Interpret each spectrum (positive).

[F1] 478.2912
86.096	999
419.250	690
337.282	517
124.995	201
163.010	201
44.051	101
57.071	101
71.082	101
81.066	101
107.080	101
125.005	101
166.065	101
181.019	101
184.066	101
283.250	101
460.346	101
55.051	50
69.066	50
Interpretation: Tentative composition C23H45NO7P+. The spectrum may be mixed. It comes off at 188 s.

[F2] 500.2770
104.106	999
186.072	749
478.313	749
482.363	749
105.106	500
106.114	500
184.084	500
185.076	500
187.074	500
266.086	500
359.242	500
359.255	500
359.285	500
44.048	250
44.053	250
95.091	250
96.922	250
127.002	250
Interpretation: Tentative composition C23H44NNaO7P+. Another ion of the same compound would help confirm this. The spectrum may be mixed. It comes off at 188 s.

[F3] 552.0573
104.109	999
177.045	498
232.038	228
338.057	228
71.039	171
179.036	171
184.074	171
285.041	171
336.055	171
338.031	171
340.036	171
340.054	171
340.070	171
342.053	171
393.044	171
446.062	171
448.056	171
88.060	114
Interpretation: By mass alone: 104.109 C5H14NO+. Possible markers: 104.109 (choline). No formula scored well. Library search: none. It comes off at 189 s.

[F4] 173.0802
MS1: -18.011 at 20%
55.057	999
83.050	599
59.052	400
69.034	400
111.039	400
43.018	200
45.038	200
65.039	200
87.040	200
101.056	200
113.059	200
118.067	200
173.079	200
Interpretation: Ion formula C8H13O4+; adduct and structure open. Some main peaks are unassigned, so the spectrum may be mixed. It comes off at 189 s.

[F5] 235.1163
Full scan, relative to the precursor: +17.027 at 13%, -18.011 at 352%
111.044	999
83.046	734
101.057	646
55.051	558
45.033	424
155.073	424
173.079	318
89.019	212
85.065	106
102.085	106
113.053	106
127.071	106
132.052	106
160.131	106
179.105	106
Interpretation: Likely formula C10H18O6 ([M+H]+, ion C10H19O6+). Some main peaks are unassigned, so the spectrum may be mixed. It comes off at 189 s.

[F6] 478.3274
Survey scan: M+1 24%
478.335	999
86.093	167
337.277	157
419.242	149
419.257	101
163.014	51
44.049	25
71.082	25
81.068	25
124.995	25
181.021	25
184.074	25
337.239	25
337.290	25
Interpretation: Precursor loses C3H9N to 419.257. By mass alone: 44.049 C2H6N+. No formula scored well. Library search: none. It comes off at 189 s.

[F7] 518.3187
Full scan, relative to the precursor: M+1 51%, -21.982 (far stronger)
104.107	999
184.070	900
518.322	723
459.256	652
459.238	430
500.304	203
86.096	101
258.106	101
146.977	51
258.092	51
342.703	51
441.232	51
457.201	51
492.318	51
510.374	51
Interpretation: Ion formula C26H49NO7P+; adduct and structure open. This scan alone may not settle the call. It comes off at 189 s.

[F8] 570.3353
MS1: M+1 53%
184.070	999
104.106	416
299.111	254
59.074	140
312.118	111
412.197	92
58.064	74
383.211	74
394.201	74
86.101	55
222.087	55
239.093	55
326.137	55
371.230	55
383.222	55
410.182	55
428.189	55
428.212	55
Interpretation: By mass alone: 104.106 C5H14NO+, 58.064 C3H8N+. Possible markers: 104.106 (choline). No formula scored well. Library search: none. It comes off at 189 s.

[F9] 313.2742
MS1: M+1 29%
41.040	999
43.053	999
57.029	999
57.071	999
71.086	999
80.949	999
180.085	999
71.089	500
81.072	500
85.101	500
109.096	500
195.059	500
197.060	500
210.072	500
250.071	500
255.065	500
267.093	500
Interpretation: Tentative composition C19H37O3+. This scan alone may not settle the call. Some main peaks are unassigned, so the spectrum may be mixed. It comes off at 190 s.

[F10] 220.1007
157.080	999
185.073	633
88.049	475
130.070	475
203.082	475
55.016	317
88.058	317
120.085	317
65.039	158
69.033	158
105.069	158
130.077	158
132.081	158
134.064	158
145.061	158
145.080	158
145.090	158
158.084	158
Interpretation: Precursor loses C5H8O4 to 88.058. By mass alone: 55.016 C3H3O+. No formula scored well. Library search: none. It comes off at 191 s.

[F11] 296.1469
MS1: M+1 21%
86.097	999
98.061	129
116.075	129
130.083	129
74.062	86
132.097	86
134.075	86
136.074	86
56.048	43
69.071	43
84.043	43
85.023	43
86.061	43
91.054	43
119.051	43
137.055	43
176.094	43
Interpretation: By mass alone: 98.061 C5H8NO+, 86.097 C5H12N+. Possible markers: 86.097 (leucine or isoleucine immonium). No formula scored well. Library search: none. It comes off at 191 s.

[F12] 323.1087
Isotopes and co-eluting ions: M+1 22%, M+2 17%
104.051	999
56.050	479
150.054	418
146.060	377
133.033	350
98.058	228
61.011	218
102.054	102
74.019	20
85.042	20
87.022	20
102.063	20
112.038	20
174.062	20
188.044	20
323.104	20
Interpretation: [M+H]+ of C12H22N2O4S2; probably CSCCC(NC(=O)C(CCSC)NC(C)=O)C(=O)O or a near isomer. Likely class: Carboxylic acids and derivatives. It comes off at 191 s.
Peaks:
150.054: C8H8NO2+
146.060: C9H8NO+
133.033: C5H9O2S+
104.051: C4H10NS+
102.054: C4H8NO2+
61.011: C2H5S+
56.050: C3H6N+
Structure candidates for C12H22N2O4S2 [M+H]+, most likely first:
77% CSCCC(NC(=O)C(CCSC)NC(C)=O)C(=O)O
23% other

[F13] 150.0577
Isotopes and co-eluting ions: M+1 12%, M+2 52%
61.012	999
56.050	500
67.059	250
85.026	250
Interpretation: Ion formula C5H12NO2S+; adduct and structure open. Some main peaks are unassigned, so the spectrum may be mixed. It comes off at 192 s.

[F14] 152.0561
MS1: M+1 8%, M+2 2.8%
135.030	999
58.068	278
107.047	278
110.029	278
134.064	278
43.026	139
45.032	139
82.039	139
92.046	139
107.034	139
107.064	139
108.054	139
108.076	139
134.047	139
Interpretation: Precursor loses NH3 to 135.030, CH3NO to 107.034. By mass alone: 45.032 C2H5O+. No formula scored well. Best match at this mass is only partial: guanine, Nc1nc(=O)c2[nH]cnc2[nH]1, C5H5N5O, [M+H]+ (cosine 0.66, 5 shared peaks). It comes off at 192 s.

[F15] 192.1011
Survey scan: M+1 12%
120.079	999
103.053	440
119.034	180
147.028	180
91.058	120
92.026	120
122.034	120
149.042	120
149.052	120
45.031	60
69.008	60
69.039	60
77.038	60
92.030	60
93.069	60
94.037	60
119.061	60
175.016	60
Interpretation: Tentative composition C11H14NO2+. This scan alone may not settle the call. Some main peaks are unassigned, so the spectrum may be mixed. It comes off at 192 s.

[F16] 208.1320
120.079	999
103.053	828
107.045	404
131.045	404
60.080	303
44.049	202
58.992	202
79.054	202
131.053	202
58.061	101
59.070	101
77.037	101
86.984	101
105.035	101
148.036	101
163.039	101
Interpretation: By mass alone: 60.080 C3H10N+, 44.049 C2H6N+. No formula scored well. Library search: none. It comes off at 192 s.

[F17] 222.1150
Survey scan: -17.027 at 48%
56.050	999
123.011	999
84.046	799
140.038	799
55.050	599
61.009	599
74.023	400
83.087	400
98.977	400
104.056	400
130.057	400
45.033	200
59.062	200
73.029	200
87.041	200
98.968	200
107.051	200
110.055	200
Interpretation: Tentatively CAPS, O=S(=O)(O)CCCNC1CCCCC1 (C9H19NO3S, [M+H]+). This scan alone may not settle the call. It comes off at 192 s.
Peaks:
140.038: C3H10NO3S+ (C6H10 lost)
123.011: C3H7O3S+ (C6H13N lost)
107.051: C4H11OS+
84.046: C4H6NO+
74.023: C2H4NO2+
73.029: C3H5O2+
61.009: C2H5S+
56.050: C3H6N+
45.033: C2H5O+
Structure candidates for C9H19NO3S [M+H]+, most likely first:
56% CAPS, O=S(=O)(O)CCCNC1CCCCC1
44% other

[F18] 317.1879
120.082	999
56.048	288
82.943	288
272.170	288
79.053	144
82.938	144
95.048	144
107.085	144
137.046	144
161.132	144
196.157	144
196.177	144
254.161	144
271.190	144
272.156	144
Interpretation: Formula candidates: C15H29N2O3S+ 0.13. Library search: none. It comes off at 192 s.

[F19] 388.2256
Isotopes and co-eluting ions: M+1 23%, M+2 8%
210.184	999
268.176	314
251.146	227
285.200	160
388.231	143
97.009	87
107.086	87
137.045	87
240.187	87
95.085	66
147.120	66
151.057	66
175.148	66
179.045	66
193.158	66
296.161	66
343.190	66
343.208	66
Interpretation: By mass alone: 107.086 C8H11+. Formula candidates: C18H34N3O4S+ 0.22. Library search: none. It comes off at 192 s.

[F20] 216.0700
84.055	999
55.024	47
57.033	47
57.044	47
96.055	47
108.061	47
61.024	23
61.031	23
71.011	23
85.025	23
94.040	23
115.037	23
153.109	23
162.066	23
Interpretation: Tentative composition C9H14NO3S+. Another ion of the same compound would help confirm this. Some main peaks are unassigned, so the spectrum may be mixed. The spectrum may be mixed. It comes off at 192 s.

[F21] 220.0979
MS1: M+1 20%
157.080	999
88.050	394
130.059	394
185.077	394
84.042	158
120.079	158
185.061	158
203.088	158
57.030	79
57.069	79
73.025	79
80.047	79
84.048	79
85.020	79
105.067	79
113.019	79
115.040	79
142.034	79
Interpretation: Tentative composition C12H14NO3+. Another ion of the same compound would help confirm this. Some main peaks are unassigned, so the spectrum may be mixed. It comes off at 192 s.

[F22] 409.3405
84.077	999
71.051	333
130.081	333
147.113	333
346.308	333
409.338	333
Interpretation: Likely formula C24H44N2O3 ([M+H]+, ion C24H45N2O3+). The spectrum may be mixed. It comes off at 193 s.

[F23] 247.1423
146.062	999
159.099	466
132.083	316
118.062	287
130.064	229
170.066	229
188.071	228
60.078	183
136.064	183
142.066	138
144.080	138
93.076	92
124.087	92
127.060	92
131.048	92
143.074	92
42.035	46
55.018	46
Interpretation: Ion formula C14H19N2O2+; adduct and structure open. This scan alone may not settle the call. The spectrum may be mixed. It comes off at 195 s.
Peaks:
188.071: C11H10NO2+ (C3H9N lost)
146.062: C9H8NO+
144.080: C10H10N+
142.066: C10H8N+
131.048: C9H7O+
130.064: C9H8N+
55.018: C3H3O+
42.035: C2H4N+

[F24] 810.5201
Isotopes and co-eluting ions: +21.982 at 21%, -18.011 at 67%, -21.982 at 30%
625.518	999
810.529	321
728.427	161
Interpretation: Likely the lipid PS 36:2 (C42H78NO10P, [M+Na]+). Another ion of the same compound would help confirm this. It comes off at 195 s.

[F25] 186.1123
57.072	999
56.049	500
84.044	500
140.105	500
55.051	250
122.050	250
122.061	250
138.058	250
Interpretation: Tentative composition C9H16NO3+. The spectrum may be mixed. It comes off at 195 s.

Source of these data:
Species: Homo sapiens
Acquired on: ABI Sciex 6600 TripleTOF
Study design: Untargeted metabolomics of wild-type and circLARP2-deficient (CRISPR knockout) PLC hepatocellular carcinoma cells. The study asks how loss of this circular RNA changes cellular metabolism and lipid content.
Material: Cultured cells
Genotype: circLARP2 knockout
Strain: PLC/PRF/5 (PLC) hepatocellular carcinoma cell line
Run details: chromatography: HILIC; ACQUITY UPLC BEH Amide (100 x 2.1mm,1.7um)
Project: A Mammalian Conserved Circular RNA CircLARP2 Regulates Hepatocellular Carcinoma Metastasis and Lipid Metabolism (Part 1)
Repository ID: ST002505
